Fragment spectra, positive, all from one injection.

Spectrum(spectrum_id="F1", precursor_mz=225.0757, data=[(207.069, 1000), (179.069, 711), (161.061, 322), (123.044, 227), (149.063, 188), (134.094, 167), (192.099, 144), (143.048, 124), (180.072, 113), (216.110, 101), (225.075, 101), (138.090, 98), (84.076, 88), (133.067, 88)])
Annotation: Fragments: 161.061 C10H9O2+, 123.044 C7H7O2+. Likely formula C11H12O5 ([M+H]+, ion C11H13O5+). Eluted at 116 s.

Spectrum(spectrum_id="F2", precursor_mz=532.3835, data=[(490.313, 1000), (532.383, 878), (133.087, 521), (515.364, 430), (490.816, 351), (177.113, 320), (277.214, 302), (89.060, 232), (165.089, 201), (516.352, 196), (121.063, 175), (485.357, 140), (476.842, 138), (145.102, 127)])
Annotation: Tentative composition C28H54NO8+. A better scan would help confirm this. Eluted at 362 s.

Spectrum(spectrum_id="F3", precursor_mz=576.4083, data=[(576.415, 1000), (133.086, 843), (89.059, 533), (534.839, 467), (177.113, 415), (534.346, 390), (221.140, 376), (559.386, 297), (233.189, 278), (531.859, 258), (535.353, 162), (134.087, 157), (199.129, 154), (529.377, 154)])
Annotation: Tentative composition C30H58NO9+. A better scan would help confirm this. Eluted at 363 s.

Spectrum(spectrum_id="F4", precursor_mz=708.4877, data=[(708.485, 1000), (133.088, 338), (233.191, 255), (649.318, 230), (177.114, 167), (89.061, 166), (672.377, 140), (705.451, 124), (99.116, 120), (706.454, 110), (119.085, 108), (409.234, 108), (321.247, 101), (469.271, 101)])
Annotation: Tentative composition C34H71NNaO12+. Another ion of the same compound would help confirm this. Eluted at 360 s.

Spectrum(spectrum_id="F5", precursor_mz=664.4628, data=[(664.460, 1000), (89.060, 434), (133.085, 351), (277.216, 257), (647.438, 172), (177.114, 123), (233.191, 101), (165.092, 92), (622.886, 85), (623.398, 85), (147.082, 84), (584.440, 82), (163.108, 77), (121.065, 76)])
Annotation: Mass differences fit NH3 to 647.438. Small ions: 165.092 C10H13O2+, 163.108 C6H15N2O3+, 89.060 C4H9O2+. Often a marker: 89.060 (polyethylene glycol unit); isomers are possible. Eluted at 360 s.

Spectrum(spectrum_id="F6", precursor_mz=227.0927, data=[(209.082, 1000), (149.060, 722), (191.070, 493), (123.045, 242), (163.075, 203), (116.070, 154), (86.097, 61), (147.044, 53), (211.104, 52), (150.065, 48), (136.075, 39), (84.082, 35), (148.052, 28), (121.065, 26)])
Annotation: Mass differences fit H2O to 209.082. Small ions: 86.097 C5H12N+. Eluted at 112 s.

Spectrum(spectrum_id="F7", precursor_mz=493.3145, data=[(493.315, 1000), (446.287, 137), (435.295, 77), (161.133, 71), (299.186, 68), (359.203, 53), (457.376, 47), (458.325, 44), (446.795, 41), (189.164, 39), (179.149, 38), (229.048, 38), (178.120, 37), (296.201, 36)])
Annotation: Small ions: 161.133 C12H17+. Eluted at 363 s.

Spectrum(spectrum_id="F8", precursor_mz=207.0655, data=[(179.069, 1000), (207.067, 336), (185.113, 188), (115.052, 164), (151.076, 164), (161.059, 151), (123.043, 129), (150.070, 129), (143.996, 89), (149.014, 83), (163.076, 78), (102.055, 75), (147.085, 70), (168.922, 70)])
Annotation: Ion formula C11H11O4+; adduct and structure open. Another ion of the same compound would help confirm this. Eluted at 116 s.

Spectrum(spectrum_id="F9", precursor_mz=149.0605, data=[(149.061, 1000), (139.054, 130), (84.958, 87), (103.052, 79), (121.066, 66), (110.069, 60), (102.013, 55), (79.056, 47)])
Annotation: Ion formula C9H9O2+; adduct and structure open. Possibly formed in the source. Eluted at 111 s.

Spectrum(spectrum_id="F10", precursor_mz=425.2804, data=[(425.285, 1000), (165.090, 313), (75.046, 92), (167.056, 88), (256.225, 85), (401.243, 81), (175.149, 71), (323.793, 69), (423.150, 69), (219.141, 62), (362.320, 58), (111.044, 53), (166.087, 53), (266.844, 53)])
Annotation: Small ions: 111.044 C6H7O2+. Eluted at 453 s.

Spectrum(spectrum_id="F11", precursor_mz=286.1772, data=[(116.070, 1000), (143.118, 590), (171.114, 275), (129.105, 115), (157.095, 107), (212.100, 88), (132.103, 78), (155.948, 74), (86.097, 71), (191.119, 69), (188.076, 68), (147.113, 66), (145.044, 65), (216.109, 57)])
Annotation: Likely formula C13H23N3O4 ([M+H]+, ion C13H24N3O4+). A better scan would help confirm this. Eluted at 136 s.
Candidates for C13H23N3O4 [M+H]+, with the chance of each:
Gly-Leu-Pro, CC(C)CC(NC(=O)CN)C(=O)N1CCCC1C(=O)O 0.21
Gly-Ile-Pro, CCC(C)C(NC(=O)CN)C(=O)N1CCCC1C(=O)O 0.09
CC(C)CC(N)C(=O)NCC(=O)N1CCCC1C(=O)O 0.04
other 0.66

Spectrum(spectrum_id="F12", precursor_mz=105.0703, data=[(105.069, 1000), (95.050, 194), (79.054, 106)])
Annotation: Ion formula C8H9+; adduct and structure open. Eluted at 209 s.

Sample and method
Species: Homo sapiens
Instrument: maXis
Study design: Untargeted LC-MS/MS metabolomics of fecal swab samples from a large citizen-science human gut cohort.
Sample metadata: clinical group: unhealthy (not otherwise specified); extract: 90% ethanol, resuspended in 50% methanol; material: feces
Dataset: AmericanGut3K dataset
Tags: Fecal
